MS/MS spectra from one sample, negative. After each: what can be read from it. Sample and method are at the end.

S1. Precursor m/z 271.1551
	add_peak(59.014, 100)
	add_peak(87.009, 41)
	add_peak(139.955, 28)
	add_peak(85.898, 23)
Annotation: Tentative composition C14H23O5-. The spectrum may be mixed. It comes off at 57 s. Collision energy 30.
Assigned peaks: 59.014 = C2H3O2-; 87.009 = C3H3O3- (loss of C11H20O2)

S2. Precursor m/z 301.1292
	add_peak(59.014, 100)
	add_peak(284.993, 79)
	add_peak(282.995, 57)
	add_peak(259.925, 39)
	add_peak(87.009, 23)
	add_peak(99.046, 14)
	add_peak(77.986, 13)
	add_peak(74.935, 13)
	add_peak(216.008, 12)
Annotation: Tentative composition C14H21O7-. A better scan would help confirm this. The spectrum may be mixed. It comes off at 58 s. Collision energy 30.

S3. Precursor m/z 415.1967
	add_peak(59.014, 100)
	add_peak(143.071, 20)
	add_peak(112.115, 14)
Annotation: Tentative composition C20H31O9-. A better scan would help confirm this. The spectrum may be mixed. It comes off at 58 s. Collision energy 30.
Assigned peaks: 59.014 = C2H3O2-; 143.071 = C7H11O3-

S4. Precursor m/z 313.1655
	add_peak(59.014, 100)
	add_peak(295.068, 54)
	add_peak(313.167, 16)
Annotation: Tentative composition C16H25O6-. A better scan would help confirm this. The spectrum may be mixed. It comes off at 57 s. Collision energy 30.
Assigned peaks: 59.014 = C2H3O2-; 313.167 = precursor

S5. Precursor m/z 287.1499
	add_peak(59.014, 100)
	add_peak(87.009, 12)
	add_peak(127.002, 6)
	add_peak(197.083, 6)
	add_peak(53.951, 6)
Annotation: Ion C14H23O6-, likely [M-H]- of C14H24O6; structure open. The spectrum may be mixed. It comes off at 56 s. Collision energy 30.
Assigned peaks: 59.014 = C2H3O2-; 87.009 = C3H3O3-; 197.083 = C10H13O4- (loss of C4H10O2)

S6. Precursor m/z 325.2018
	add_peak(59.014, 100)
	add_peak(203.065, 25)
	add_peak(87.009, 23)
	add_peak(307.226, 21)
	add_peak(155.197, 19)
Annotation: Tentative composition C18H29O5-. The spectrum may be mixed. It comes off at 59 s. Collision energy 30.
Assigned peaks: 59.014 = C2H3O2-; 87.009 = C3H3O3-

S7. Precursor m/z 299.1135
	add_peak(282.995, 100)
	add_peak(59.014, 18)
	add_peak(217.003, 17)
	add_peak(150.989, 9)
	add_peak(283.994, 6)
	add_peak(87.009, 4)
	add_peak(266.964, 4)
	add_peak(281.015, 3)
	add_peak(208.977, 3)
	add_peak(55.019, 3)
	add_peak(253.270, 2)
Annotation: Tentative composition C14H19O7-. Another ion of the same compound would help confirm this. The spectrum may be mixed. It comes off at 57 s. Collision energy 30.

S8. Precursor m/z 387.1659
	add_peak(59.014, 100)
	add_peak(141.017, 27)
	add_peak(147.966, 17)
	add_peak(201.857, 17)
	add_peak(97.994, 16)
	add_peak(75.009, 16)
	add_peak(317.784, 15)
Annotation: Tentative composition C18H27O9-. A better scan would help confirm this. The spectrum may be mixed. It comes off at 57 s. Collision energy 30.
Assigned peaks: 59.014 = C2H3O2-; 75.009 = C2H3O3-

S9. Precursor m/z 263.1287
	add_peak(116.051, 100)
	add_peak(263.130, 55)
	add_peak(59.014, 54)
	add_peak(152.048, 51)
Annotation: Tentative composition C15H19O4-. The spectrum may be mixed. It comes off at 58 s. Collision energy 30.
Assigned peaks: 59.014 = C2H3O2-; 152.048 = C8H8O3-•; 263.130 = precursor

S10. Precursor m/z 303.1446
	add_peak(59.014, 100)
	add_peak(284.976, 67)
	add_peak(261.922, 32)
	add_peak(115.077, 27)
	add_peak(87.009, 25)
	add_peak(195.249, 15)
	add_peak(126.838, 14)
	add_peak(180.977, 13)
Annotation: Tentative composition C14H23O7-. A better scan would help confirm this. The spectrum may be mixed. It comes off at 57 s. Collision energy 30.
Assigned peaks: 59.014 = C2H3O2-; 87.009 = C3H3O3-; 115.077 = C6H11O2- (loss of C8H12O5)

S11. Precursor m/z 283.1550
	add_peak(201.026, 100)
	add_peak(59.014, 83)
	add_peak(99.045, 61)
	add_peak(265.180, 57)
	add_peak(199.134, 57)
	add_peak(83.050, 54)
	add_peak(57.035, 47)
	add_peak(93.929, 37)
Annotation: Tentative composition C15H23O5-. A better scan would help confirm this. The spectrum may be mixed. It comes off at 58 s. Collision energy 30.
Assigned peaks: 57.035 = C3H5O-; 59.014 = C2H3O2-; 83.050 = C5H7O-; 99.045 = C5H7O2- (loss of C10H16O3); 199.134 = C11H19O3- (loss of C4H4O2)

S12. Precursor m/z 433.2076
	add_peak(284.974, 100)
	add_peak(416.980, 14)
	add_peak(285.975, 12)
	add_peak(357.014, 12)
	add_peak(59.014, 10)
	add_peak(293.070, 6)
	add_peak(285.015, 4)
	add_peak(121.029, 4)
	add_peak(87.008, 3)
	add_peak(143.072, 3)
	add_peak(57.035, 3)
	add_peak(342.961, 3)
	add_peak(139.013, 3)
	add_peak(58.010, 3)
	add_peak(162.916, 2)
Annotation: Tentative composition C20H33O10-. Another ion of the same compound would help confirm this. Much of the strong signal is not assigned to this ion. The spectrum may be mixed. It comes off at 58 s. Collision energy 30.

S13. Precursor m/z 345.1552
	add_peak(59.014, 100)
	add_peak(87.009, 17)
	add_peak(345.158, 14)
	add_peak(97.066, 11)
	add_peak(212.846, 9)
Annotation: Tentative composition C16H25O8-. The spectrum may be mixed. It comes off at 58 s. Collision energy 30.
Assigned peaks: 59.014 = C2H3O2-; 87.009 = C3H3O3-; 97.066 = C6H9O-; 345.158 = precursor

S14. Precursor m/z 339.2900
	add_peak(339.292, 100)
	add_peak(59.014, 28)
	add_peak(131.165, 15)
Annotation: Tentative composition C21H39O3-. A better scan would help confirm this. The spectrum may be mixed. It comes off at 59 s. Collision energy 30.
Assigned peaks: 59.014 = C2H3O2-; 339.292 = precursor

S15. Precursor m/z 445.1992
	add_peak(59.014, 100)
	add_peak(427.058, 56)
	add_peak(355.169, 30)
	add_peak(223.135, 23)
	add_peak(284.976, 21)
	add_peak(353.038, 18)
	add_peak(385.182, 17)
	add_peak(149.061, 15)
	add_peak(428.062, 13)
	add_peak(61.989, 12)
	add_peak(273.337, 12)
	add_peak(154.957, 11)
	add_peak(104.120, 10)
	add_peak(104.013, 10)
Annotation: No formula scored well. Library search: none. The spectrum may be mixed. It comes off at 58 s. Collision energy 30.

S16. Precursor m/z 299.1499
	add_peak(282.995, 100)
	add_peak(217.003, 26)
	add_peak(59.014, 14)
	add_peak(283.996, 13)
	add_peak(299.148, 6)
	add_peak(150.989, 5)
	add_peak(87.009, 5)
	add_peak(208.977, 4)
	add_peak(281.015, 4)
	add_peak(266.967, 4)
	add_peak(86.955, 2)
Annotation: Tentative composition C15H23O6-. Another ion of the same compound would help confirm this. The spectrum may be mixed. It comes off at 58 s. Collision energy 30.

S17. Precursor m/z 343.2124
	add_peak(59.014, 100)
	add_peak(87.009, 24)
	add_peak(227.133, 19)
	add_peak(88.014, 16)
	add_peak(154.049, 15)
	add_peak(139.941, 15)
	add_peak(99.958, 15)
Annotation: Tentative composition C18H31O6-. The spectrum may be mixed. It comes off at 59 s. Collision energy 30.
Assigned peaks: 59.014 = C2H3O2-; 87.009 = C3H3O3-

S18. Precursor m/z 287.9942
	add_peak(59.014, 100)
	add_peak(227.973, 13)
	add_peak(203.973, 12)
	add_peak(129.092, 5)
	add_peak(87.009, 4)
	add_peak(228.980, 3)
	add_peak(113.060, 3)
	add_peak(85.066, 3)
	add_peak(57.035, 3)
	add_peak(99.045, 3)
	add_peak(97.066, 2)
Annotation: Mass differences fit C2H4O2 to 227.973. Candidate ion formulas, none certain: C8H8N3O5P2- (71% of fragment height); C10H8Cl2N3O3- (71% of fragment height). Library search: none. It comes off at 58 s. Collision energy 30.

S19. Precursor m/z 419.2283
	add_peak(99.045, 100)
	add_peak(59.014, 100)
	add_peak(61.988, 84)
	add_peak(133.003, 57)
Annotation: Tentative composition C20H35O9-. A better scan would help confirm this. The spectrum may be mixed. It comes off at 57 s. Collision energy 30.
Assigned peaks: 59.014 = C2H3O2-; 99.045 = C5H7O2-

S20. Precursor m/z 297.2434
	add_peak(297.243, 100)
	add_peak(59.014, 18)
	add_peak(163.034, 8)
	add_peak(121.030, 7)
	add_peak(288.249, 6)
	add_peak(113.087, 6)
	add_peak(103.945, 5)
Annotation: Tentative composition C18H33O3-. The spectrum may be mixed. It comes off at 56 s. Collision energy 30.

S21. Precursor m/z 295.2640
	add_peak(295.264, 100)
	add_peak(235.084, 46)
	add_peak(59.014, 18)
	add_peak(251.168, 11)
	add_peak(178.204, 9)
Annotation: Tentative composition C19H35O2-. A better scan would help confirm this. The spectrum may be mixed. It comes off at 58 s. Collision energy 30.

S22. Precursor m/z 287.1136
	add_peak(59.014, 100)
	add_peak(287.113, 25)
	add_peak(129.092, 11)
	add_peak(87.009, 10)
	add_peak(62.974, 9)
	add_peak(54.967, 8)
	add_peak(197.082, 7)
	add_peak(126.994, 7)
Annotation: Tentative composition C13H19O7-. The spectrum may be mixed. It comes off at 58 s. Collision energy 30.
Assigned peaks: 59.014 = C2H3O2-; 87.009 = C3H3O3-; 129.092 = C7H13O2- (loss of C6H6O5); 197.082 = C10H13O4- (loss of C3H6O3); 287.113 = precursor

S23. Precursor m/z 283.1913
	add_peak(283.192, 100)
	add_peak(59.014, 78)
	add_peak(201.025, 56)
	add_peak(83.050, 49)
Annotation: Composition C16H27O4-; not identified further. A better scan would help confirm this. The spectrum may be mixed. It comes off at 56 s. Collision energy 30.
Assigned peaks: 59.014 = C2H3O2-; 83.050 = C5H7O-; 283.192 = precursor

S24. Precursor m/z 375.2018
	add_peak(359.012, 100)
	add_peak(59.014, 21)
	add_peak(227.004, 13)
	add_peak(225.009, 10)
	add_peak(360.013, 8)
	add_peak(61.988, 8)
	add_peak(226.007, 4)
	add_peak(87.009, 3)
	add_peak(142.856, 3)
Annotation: Composition C18H31O8-; not identified further. Another ion of the same compound would help confirm this. Much of the strong signal is not assigned to this ion. The spectrum may be mixed. It comes off at 59 s. Collision energy 30.

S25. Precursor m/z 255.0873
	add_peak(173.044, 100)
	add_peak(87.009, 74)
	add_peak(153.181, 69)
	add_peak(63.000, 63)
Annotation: Composition C12H15O6-; not identified further. A better scan would help confirm this. The spectrum may be mixed. It comes off at 58 s. Collision energy 30.

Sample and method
Sample origin: Caenorhabditis elegans
MS platform: Thermo Orbitrap ID-X Tribrid
Study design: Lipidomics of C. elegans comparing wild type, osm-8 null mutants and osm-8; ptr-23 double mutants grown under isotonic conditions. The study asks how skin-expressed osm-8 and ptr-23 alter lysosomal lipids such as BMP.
Time: day 1 adult
Medium: NGM plates with OP50, 51 mM NaCl
Method: negative mode lipidomics, C18
Material: whole worms (day 1 adults)
Genotype: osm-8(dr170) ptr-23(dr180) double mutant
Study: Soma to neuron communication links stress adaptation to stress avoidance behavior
